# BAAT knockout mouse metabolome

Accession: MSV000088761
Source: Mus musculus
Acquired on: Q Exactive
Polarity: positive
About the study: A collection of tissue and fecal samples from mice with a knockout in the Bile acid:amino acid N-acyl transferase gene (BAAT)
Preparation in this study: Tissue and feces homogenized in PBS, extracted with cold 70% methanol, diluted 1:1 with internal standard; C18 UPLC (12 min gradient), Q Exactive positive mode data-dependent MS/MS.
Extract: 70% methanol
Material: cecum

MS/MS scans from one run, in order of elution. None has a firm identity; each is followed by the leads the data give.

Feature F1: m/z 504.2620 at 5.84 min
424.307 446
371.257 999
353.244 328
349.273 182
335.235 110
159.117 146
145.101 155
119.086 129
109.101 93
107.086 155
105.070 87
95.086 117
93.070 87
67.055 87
The ion is C24H42NO8S+.

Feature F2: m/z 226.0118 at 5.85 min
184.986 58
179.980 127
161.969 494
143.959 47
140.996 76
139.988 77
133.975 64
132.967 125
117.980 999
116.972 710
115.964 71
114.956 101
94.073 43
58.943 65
Likely inorganic or metal-containing ion.

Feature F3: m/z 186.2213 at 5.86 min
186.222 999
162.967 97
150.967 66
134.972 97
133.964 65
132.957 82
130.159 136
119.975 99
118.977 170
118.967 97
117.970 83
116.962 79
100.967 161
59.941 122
The ion is C12H28N+.

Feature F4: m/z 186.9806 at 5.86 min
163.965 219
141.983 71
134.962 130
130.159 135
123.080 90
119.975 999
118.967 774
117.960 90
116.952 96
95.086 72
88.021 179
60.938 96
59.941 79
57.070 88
Likely inorganic or metal-containing ion.

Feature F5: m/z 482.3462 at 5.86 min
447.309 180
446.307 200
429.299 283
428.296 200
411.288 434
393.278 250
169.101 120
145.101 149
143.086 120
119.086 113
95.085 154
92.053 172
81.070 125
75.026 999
Ion C27H48NO6+, likely [M+NH4]+ of C27H44O6; structure open. Class: Steroids and steroid derivatives. This scan alone may not settle the call.
Fragment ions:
- 447.309 C27H43O5+ loss of H2O + NH3
- 429.299 C27H41O4+ loss of 2 H2O + NH3
- 411.288 C27H39O3+ loss of H9NO3
- 393.278 C27H37O2+ loss of H11NO4
- 169.101 C13H13+
- 145.101 C11H13+
- 143.086 C11H11+
- 119.086 C9H11+
- 95.085 C7H11+
- 81.070 C6H9+

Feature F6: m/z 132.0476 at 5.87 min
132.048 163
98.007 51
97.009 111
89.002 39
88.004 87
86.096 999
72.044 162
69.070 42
Losses from the precursor: H2O + NH3 to 97.009. Low-mass fragments fit 72.044 C3H6NO+.

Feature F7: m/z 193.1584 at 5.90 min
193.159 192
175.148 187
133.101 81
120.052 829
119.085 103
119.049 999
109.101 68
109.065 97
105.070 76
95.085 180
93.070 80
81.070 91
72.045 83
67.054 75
The ion is C13H21O+. Much of the strong signal is not assigned to this ion.

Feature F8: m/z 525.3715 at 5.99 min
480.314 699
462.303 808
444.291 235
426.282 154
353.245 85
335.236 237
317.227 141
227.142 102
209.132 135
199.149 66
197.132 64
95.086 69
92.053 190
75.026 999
Tentative formulas, best first: C29H53N2O4S+ (score 0.61, explains 89%). If C29H53N2O4S+: fragment formulas: 480.314 C27H46NO4S+, 462.303 C27H44NO3S+, 444.291 C27H42NO2S+, 426.282 C27H40NOS+, 353.245 C16H37N2O4S+, 335.236 C16H35N2O3S+, 227.142 C16H19O+, 199.149 C15H19+, 197.132 C15H17+, 95.086 C7H11+, 92.053 C3H10NS+, 75.026 C3H7S+. Losses from the precursor: C2H7N to 480.314.

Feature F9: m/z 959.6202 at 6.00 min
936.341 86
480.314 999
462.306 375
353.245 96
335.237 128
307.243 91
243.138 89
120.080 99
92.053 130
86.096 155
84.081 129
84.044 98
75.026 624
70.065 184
Ion formula probably C54H91N2O8S2+. Class: Steroids and steroid derivatives. Another ion of the same compound would help confirm this.
Fragment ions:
- 480.314 C27H46NO4S+
- 353.245 C16H37N2O4S+
- 243.138 C16H19O2+
- 120.080 C8H10N+
- 92.053 C3H10NS+
- 86.096 C5H12N+
- 84.081 C5H10N+
- 84.044 C4H6NO+
- 75.026 C3H7S+
- 70.065 C4H8N+

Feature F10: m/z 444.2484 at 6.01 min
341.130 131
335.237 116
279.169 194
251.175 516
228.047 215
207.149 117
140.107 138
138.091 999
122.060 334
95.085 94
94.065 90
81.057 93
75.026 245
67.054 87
Low-mass fragments fit 140.107 C8H14NO+, 138.091 C8H12NO+, 122.060 C7H8NO+, 95.085 C7H11+, 94.065 C6H8N+, 67.054 C5H7+.

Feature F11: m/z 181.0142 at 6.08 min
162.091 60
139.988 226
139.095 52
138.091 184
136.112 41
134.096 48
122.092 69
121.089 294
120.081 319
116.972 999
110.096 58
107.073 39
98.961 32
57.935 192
Likely inorganic or metal-containing ion.

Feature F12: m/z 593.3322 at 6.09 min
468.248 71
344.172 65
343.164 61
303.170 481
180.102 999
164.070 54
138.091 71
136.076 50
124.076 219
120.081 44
Likely Urobilinogen, CCC1=C(C)C(Cc2[nH]c(Cc3[nH]c(CC4NC(=O)C(C)=C4CC)c(C)c3CCC(=O)O)c(CCC(=O)O)c2C)NC1=O (C33H44N4O6, [M+H]+). Class: Tetrapyrroles and derivatives.
Fragment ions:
- 468.248 C26H34N3O5+
- 343.164 C19H23N2O4+
- 303.170 C17H23N2O3+
- 180.102 C10H14NO2+
- 164.070 C9H10NO2+
- 138.091 C8H12NO+
- 136.076 C8H10NO+
- 124.076 C7H10NO+
- 120.081 C8H10N+
Candidates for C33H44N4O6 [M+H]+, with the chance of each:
- Urobilinogen, CCC1=C(C)C(Cc2[nH]c(Cc3[nH]c(CC4NC(=O)C(C)=C4CC)c(C)c3CCC(=O)O)c(CCC(=O)O)c2C)NC1=O, p=0.71
- CCC1=C(C)C(Cc2[nH]c(Cc3[nH]c(CC4NC(=O)C(CC)=C4C)c(C)c3CCC(=O)O)c(CCC(=O)O)c2C)NC1=O, p=0.06
- none of these, p=0.23

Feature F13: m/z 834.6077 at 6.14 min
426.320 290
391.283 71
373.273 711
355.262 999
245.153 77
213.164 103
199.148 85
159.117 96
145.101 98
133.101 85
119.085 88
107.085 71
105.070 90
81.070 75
Tentatively cholic acid, CC(CCC(=O)O)C1CCC2C3C(O)CC4CC(O)CCC4(C)C3CC(O)C12C (C24H40O5, [2M+NH4]+). Class: Steroids and steroid derivatives. Another ion of the same compound would help confirm this.
Fragment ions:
- 426.320 C24H44NO5+
- 391.283 C24H39O4+
- 373.273 C24H37O3+
- 355.262 C24H35O2+
- 245.153 C16H21O2+
- 213.164 C16H21+
- 199.148 C15H19+
- 159.117 C12H15+
- 145.101 C11H13+
- 133.101 C10H13+
- 119.085 C9H11+
- 107.085 C8H11+
- 105.070 C8H9+
- 81.070 C6H9+

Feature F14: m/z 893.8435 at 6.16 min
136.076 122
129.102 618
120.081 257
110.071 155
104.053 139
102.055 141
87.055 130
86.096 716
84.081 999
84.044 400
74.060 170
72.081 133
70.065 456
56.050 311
Low-mass fragments fit 136.076 C8H10NO+, 129.102 C6H13N2O+, 120.081 C8H10N+, 110.071 C5H8N3+, 102.055 C4H8NO2+, 87.055 C3H7N2O+, 86.096 C5H12N+, 84.081 C5H10N+, 84.044 C4H6NO+, 74.060 C3H8NO+, 72.081 C4H10N+, 70.065 C4H8N+, 56.050 C3H6N+. Commonly read as 120.081 (phenylalanine immonium), 110.071 (histidine immonium), 86.096 (leucine or isoleucine immonium), though other structures fit.

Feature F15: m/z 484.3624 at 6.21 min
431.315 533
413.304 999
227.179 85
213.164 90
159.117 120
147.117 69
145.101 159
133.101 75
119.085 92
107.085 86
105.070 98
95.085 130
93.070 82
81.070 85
Ion C27H50NO6+, likely [M+NH4]+ of C27H46O6; structure open. Class: Steroids and steroid derivatives.
Fragment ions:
- 431.315 C27H43O4+ loss of 2 H2O + NH3
- 413.304 C27H41O3+ loss of H9NO3
- 227.179 C17H23+
- 213.164 C16H21+
- 159.117 C12H15+
- 147.117 C11H15+
- 145.101 C11H13+
- 133.101 C10H13+
- 119.085 C9H11+
- 107.085 C8H11+
- 105.070 C8H9+
- 95.085 C7H11+
- 93.070 C7H9+
- 81.070 C6H9+
Candidates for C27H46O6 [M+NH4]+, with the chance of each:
- CC(CCC(O)C(C)C(=O)O)C1CCC2C3C(O)CC4CC(O)CCC4(C)C3CC(O)C12C, p=0.16
- CC(CCCC(CO)C(=O)O)C1CCC2C3C(O)CC4CC(O)CCC4(C)C3CC(O)C12C, p=0.15
- CC(CC(O)CC(C)C1CCC2C3C(O)CC4CC(O)CCC4(C)C3CC(O)C12C)C(=O)O, p=0.09
- CC(CCCC(C)C1CCC2C3C(O)C(O)C4CC(O)CCC4(C)C3CC(O)C12C)C(=O)O, p=0.04
- CC(CCC(O)C(C)C1CCC2C3C(O)CC4CC(O)CCC4(C)C3CC(O)C12C)C(=O)O, p=0.03
- none of these, p=0.53

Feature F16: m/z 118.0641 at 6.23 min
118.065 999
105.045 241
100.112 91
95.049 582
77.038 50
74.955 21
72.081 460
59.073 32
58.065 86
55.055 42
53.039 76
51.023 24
Low-mass fragments fit 77.038 C6H5+, 55.055 C4H7+, 53.039 C4H5+.

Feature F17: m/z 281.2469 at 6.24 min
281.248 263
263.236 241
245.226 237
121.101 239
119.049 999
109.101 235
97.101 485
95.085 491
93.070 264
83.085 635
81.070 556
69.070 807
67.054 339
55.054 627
The ion is C18H33O2+. Class: Fatty Acyls.
Fragment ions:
- 281.248 C18H33O2+ (precursor)
- 263.236 C18H31O+ loss of H2O
- 245.226 C18H29+ loss of 2 H2O
- 121.101 C9H13+
- 109.101 C8H13+
- 97.101 C7H13+
- 95.085 C7H11+
- 93.070 C7H9+
- 83.085 C6H11+
- 81.070 C6H9+
- 69.070 C5H9+
- 67.054 C5H7+
- 55.054 C4H7+

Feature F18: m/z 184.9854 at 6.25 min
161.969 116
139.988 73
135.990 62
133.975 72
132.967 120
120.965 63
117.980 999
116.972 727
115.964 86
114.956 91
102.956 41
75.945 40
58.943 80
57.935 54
Likely inorganic or metal-containing ion.

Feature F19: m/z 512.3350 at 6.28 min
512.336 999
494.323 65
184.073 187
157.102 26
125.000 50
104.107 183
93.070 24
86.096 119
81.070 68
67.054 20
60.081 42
A weak lead: LPC 16:0;O, C24H50NO8P, [M+H]+.
Fragment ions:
- 512.336 C24H51NO8P+ (precursor)
- 494.323 C24H49NO7P+ loss of H2O
- 184.073 C5H15NO4P+
- 157.102 C12H13+
- 125.000 C2H6O4P+
- 104.107 C5H14NO+
- 93.070 C7H9+
- 86.096 C5H12N+
- 81.070 C6H9+
- 67.054 C5H7+
- 60.081 C3H10N+

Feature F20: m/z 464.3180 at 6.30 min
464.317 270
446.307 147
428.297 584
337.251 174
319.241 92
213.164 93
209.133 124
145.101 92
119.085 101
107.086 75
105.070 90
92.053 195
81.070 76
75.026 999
Ion formula probably C27H46NO3S+. Class: Steroids and steroid derivatives.
Fragment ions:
- 464.317 C27H46NO3S+ (precursor)
- 446.307 C27H44NO2S+ loss of H2O
- 428.297 C27H42NOS+ loss of 2 H2O
- 337.251 C24H33O+
- 319.241 C24H31+
- 213.164 C16H21+
- 209.133 C16H17+
- 145.101 C11H13+
- 119.085 C9H11+
- 107.086 C8H11+
- 105.070 C8H9+
- 92.053 C3H10NS+
- 81.070 C6H9+
- 75.026 C3H7S+

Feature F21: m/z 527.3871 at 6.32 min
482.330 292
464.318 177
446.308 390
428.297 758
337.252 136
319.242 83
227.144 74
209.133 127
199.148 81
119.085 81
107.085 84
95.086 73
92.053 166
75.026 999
Ion C29H55N2O4S+, likely [M+NH4]+ of C29H51NO4S; structure open. Class: Steroids and steroid derivatives.
Fragment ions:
- 482.330 C27H48NO4S+ loss of C2H7N
- 464.318 C27H46NO3S+ loss of C2H9NO
- 446.308 C27H44NO2S+ loss of C2H11NO2
- 428.297 C27H42NOS+ loss of C2H13NO3
- 337.252 C16H37N2O3S+
- 319.242 C16H35N2O2S+
- 227.144 C16H19O+
- 199.148 C15H19+
- 119.085 C9H11+
- 107.085 C8H11+
- 95.086 C7H11+
- 92.053 C3H10NS+
- 75.026 C3H7S+

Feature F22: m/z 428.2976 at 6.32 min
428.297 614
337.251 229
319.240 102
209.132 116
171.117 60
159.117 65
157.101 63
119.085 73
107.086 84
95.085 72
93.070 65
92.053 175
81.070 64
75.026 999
Ion formula probably C27H42NOS+.
Fragment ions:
- 428.297 C27H42NOS+ (precursor)
- 337.251 C24H33O+ loss of C3H9NS
- 209.132 C16H17+
- 171.117 C13H15+
- 159.117 C12H15+
- 157.101 C12H13+
- 119.085 C9H11+
- 107.086 C8H11+
- 95.085 C7H11+
- 93.070 C7H9+
- 92.053 C3H10NS+
- 81.070 C6H9+
- 75.026 C3H7S+
Candidates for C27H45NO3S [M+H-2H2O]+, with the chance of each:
- CSCCNC(=O)CCC(C)C1CCC2C3C=CC4CC(O)CCC4(C)C3CC(O)C12C (in silico), p=0.19
- none of these, p=0.81

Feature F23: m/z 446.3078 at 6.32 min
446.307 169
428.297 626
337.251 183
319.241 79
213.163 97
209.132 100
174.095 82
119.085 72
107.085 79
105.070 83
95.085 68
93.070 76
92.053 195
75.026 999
Ion formula probably C27H44NO2S+.
Fragment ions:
- 446.307 C27H44NO2S+ (precursor)
- 428.297 C27H42NOS+ loss of H2O
- 337.251 C24H33O+
- 319.241 C24H31+
- 213.163 C16H21+
- 209.132 C16H17+
- 174.095 C8H16NOS+
- 119.085 C9H11+
- 107.085 C8H11+
- 105.070 C8H9+
- 95.085 C7H11+
- 93.070 C7H9+
- 92.053 C3H10NS+
- 75.026 C3H7S+

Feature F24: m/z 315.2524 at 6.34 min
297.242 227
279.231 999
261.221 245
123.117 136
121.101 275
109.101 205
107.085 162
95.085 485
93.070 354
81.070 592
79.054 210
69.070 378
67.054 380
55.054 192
A weak lead: FA 18:1;O2, C18H34O4, [M+H]+.
Fragment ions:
- 297.242 C18H33O3+ loss of H2O
- 279.231 C18H31O2+ loss of 2 H2O
- 261.221 C18H29O+ loss of 3 H2O
- 123.117 C9H15+
- 121.101 C9H13+
- 109.101 C8H13+
- 107.085 C8H11+
- 95.085 C7H11+
- 93.070 C7H9+
- 81.070 C6H9+
- 79.054 C6H7+
- 69.070 C5H9+
- 67.054 C5H7+
- 55.054 C4H7+

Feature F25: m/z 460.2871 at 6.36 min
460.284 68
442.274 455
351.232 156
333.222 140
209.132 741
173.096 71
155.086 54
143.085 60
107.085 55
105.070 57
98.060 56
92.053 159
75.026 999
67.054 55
Ion formula probably C27H42NO3S+. Another ion of the same compound would help confirm this.
Fragment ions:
- 460.284 C27H42NO3S+ (precursor)
- 351.232 C24H31O2+
- 333.222 C24H29O+
- 209.132 C16H17+
- 173.096 C12H13O+
- 155.086 C12H11+
- 143.085 C11H11+
- 107.085 C8H11+
- 105.070 C8H9+
- 98.060 C5H8NO+
- 92.053 C3H10NS+
- 75.026 C3H7S+
- 67.054 C5H7+

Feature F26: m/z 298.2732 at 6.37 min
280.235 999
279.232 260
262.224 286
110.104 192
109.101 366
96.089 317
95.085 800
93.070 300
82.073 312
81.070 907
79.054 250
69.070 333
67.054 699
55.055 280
The ion is C18H36NO2+.
Fragment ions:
- 109.101 C8H13+
- 95.085 C7H11+
- 93.070 C7H9+
- 81.070 C6H9+
- 79.054 C6H7+
- 69.070 C5H9+
- 67.054 C5H7+
- 55.055 C4H7+

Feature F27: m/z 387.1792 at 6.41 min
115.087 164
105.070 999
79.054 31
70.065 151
Low-mass fragments fit 115.087 C5H11N2O+, 105.070 C8H9+, 70.065 C4H8N+. Commonly read as 70.065 (proline immonium), though other structures fit.

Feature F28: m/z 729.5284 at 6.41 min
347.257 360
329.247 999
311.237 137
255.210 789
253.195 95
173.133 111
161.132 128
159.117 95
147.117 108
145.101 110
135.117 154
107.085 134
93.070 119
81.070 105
Ion formula probably C44H73O8+. Class: Steroids and steroid derivatives.
Fragment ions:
- 347.257 C22H35O3+
- 329.247 C22H33O2+
- 311.237 C22H31O+
- 255.210 C19H27+
- 253.195 C19H25+
- 173.133 C13H17+
- 161.132 C12H17+
- 159.117 C12H15+
- 147.117 C11H15+
- 145.101 C11H13+
- 135.117 C10H15+
- 107.085 C8H11+
- 93.070 C7H9+
- 81.070 C6H9+

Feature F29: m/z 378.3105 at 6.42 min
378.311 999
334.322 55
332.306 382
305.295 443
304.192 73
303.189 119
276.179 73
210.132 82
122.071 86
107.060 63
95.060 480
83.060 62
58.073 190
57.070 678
Ion formula probably C22H40N3O2+. Class: Carboxylic acids and derivatives. This scan alone may not settle the call.
Fragment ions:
- 378.311 C22H40N3O2+ (precursor)
- 334.322 C21H40N3+ loss of CO2
- 332.306 C21H38N3+ loss of CH2O2
- 305.295 C20H37N2+ loss of C2H3NO2
- 122.071 C6H8N3+
- 107.060 C6H7N2+
- 95.060 C5H7N2+
- 83.060 C4H7N2+
- 57.070 C4H9+
Candidates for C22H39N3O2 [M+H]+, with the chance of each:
- CCCCCCC=CCCCCCCCCNC(Cc1cnc[nH]1)C(=O)O (in silico), p=0.06
- CCCCCCCCCCCCCCCC1NC(C(=O)O)Cc2[nH]cnc21 (in silico), p=0.05
- none of these, p=0.89
